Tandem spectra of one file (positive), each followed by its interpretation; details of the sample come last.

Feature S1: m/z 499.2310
102.033:14 109.101:11[C8H13+] 110.018:10 111.020:10 137.059:26[C8H9O2+] 149.095:12[C10H13O+] 159.115:12 163.111:9[C11H15O+] 165.053:17[C9H9O3+] 172.087:14 177.090:30[C11H13O2+] 177.126:11[C12H17O+] 181.049:35[C9H9O4+] 187.110:18[C13H15O+] 205.121:100[C13H17O2+] 206.124:20 233.116:35[C14H17O3+] 251.127:9[C14H19O4+]
Result: The ion is C28H35O8+. A better scan would help confirm this.
Structure candidates for C28H34O8 [M+H]+, most likely first: Bisvertinol, CC=CC=CC(=O)C1=C(O)C2(C)C3C(C(=O)C=CC=CC)=C(O)C(C)=C(O)C3(C)OC2(O)C(C)(O)C1, p=19% | CC=CC=CC(O)=C1C(=O)C(C)=C(O)C2(C)OC3(O)C(C)(O)CC4=C(OC(C=CC)CC4=O)C3(C)C12, p=7% | not listed, p=74%

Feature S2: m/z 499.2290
102.034:1 111.020:1 233.116:1 249.110:3[C14H17O4+] 251.126:50[C14H19O4+] 252.129:9 253.132:1 481.218:3[C28H33O7+ (H2O lost)] 499.229:100[C28H35O8+ precursor]
Result: The ion is C28H35O8+. A better scan would help confirm this.
Structure candidates for C28H34O8 [M+H]+, most likely first: Bisvertinol, CC=CC=CC(=O)C1=C(O)C2(C)C3C(C(=O)C=CC=CC)=C(O)C(C)=C(O)C3(C)OC2(O)C(C)(O)C1, p=19% | CC=CC=CC(O)=C1C(=O)C(C)=C(O)C2(C)OC3(O)C(C)(O)CC4=C(OC(C=CC)CC4=O)C3(C)C12, p=7% | not listed, p=74%

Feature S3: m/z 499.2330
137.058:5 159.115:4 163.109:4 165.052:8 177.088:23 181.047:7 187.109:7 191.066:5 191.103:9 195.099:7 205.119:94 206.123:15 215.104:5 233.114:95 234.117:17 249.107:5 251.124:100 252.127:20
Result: The ion is C28H35O8+. Some main peaks are unassigned, so the spectrum may be mixed.

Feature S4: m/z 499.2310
102.033:35 109.100:13[C8H13+] 110.019:31 111.019:31 112.018:13 137.058:22[C8H9O2+] 137.095:13[C9H13O+] 159.115:19[C12H15+] 165.052:21 172.086:13 177.090:57[C11H13O2+] 187.109:25 191.068:10 205.121:100[C13H17O2+] 206.123:14 233.115:59[C14H17O3+] 234.118:12 251.126:13[C14H19O4+]
Result: The ion is C28H35O8+. A better scan would help confirm this.
Structure candidates for C28H34O8 [M+H]+, most likely first: Bisvertinol, CC=CC=CC(=O)C1=C(O)C2(C)C3C(C(=O)C=CC=CC)=C(O)C(C)=C(O)C3(C)OC2(O)C(C)(O)C1, p=19% | CC=CC=CC(O)=C1C(=O)C(C)=C(O)C2(C)OC3(O)C(C)(O)CC4=C(OC(C=CC)CC4=O)C3(C)C12, p=7% | not listed, p=74%

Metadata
Organism listed for the study: Fungi
Mass spectrometer: Xevo G2-S QTof
Extract: ethyl acetate (100%), C18 solid phase extraction
Method: Xevo G2-S QTof, reverse phase C18, ESI positive
Material: fungal culture extract
Medium: solid medium
Project: Fungi from Brazilian Amazon
